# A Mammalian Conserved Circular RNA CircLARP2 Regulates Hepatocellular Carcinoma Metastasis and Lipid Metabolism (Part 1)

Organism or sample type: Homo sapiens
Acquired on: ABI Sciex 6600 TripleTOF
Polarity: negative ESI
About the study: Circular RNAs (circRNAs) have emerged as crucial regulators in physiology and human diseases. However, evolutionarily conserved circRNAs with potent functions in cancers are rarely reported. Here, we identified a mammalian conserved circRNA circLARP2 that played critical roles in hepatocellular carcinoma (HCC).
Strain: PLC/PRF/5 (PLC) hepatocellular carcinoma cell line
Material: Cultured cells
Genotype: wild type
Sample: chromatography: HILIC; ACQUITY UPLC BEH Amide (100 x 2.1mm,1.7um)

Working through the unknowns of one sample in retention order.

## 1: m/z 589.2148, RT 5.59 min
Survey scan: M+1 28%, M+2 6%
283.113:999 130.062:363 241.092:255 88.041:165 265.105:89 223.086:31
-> Fragments with one fitting formula: 88.041 C3H6NO2-. Tentative formulas, best first: C27H33N4O11- 0.10. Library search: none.

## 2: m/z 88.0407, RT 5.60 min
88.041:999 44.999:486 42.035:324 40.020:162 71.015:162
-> Composition C3H6NO2-; not identified further. This scan alone may not settle the call.
Peak formulas, by exact mass: 88.041 = C3H6NO2- precursor; 44.999 = CHO2-; 42.035 = C2H4N-; 40.020 = C2H2N-

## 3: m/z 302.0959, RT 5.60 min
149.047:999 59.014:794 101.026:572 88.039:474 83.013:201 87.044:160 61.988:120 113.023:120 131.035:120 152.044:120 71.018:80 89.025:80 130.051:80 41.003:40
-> Fragments with one fitting formula: 130.051 C5H8NO3-, 59.014 C2H3O2-. No formula scored well. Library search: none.

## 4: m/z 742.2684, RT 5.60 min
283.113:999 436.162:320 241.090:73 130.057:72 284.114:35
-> No formula scored well. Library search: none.

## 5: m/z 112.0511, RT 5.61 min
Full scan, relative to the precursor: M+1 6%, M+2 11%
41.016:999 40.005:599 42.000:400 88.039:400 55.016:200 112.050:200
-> [M-H]- of C4H7N3O; best candidate, uncertain: Creatinine, CN1CC(=O)NC1=N.

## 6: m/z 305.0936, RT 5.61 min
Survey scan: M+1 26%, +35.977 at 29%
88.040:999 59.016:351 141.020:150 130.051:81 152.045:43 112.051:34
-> Fragments with one fitting formula: 141.020 C6H5O4-, 130.051 C5H8NO3-, 88.040 C3H6NO2-. No formula scored well. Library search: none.

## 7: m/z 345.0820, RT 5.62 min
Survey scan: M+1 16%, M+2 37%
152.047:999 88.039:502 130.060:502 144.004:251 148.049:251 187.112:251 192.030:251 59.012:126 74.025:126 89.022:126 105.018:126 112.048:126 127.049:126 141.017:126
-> Fragments with one fitting formula: 105.018 C3H5O4-, 74.025 C2H4NO2-. No formula scored well. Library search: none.

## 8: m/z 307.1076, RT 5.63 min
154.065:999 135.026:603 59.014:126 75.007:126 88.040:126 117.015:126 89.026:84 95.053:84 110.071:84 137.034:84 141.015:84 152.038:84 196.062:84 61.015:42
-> Fragments with one fitting formula: 88.040 C3H6NO2-, 59.014 C2H3O2-. No formula scored well. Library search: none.

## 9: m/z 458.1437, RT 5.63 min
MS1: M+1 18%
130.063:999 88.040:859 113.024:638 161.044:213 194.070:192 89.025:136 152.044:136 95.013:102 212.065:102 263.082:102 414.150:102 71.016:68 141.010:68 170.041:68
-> Fragments with one fitting formula: 113.024 C5H5O3-, 88.040 C3H6NO2-. Possible markers: 113.024 (hexuronic acid or hexose fragment). No formula scored well. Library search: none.

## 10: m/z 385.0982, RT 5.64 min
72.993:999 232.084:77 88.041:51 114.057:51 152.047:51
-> Fragments with one fitting formula: 88.041 C3H6NO2-, 72.993 C2HO3-. No formula scored well. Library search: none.

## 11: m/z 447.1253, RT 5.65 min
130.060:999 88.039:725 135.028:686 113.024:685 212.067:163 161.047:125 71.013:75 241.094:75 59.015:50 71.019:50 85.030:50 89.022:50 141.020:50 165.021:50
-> Fragments with one fitting formula: 113.024 C5H5O3-, 71.013 C3H3O2-. Possible markers: 113.024 (hexuronic acid or hexose fragment). No formula scored well. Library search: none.

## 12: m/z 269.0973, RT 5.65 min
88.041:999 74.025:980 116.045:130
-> Fragments with one fitting formula: 88.041 C3H6NO2-, 74.025 C2H4NO2-. Possible markers: 74.025 (glycinate). No formula scored well. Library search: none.

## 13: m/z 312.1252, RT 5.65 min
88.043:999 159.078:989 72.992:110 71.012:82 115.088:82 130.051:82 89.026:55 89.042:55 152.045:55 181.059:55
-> Fragments with one fitting formula: 130.051 C5H8NO3-, 115.088 C5H11N2O-, 72.992 C2HO3-. No formula scored well. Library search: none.

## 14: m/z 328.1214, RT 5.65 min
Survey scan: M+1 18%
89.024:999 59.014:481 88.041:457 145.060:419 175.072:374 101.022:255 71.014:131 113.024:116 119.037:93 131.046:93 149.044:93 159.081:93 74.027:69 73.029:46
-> Fragments with one fitting formula: 113.024 C5H5O3-, 89.024 C3H5O3-, 88.041 C3H6NO2-, 71.014 C3H3O2-, 59.014 C2H3O2-. Possible markers: 89.024 (lactate). No formula scored well. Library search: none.

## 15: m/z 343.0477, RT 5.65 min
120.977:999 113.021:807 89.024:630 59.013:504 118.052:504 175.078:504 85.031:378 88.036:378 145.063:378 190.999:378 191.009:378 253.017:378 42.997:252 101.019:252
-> Fragments with one fitting formula: 89.024 C3H5O3-, 59.013 C2H3O2-. Possible markers: 89.024 (lactate). No formula scored well. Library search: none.
